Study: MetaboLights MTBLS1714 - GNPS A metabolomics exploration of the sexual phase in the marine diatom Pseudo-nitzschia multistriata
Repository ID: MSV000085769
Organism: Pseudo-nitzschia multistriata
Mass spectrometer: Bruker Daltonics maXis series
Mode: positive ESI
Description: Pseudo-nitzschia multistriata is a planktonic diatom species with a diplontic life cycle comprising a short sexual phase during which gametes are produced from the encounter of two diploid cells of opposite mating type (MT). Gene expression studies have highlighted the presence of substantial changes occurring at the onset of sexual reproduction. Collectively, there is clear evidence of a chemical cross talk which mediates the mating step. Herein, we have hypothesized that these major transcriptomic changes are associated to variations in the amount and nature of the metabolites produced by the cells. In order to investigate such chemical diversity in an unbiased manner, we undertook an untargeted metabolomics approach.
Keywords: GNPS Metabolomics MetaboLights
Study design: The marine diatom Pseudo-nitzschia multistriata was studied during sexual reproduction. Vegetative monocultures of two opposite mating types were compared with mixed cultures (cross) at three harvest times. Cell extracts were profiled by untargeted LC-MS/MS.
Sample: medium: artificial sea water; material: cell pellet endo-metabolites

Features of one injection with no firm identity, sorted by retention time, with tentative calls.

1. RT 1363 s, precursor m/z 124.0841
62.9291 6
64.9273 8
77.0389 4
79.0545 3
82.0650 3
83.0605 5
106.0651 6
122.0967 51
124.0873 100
Not annotated.

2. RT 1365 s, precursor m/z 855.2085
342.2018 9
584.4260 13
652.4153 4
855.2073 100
Likely siloxane background ion. This scan alone may not settle the call.

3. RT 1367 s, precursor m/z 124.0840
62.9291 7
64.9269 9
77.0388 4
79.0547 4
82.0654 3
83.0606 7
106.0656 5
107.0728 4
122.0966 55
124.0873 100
No confident match or formula.
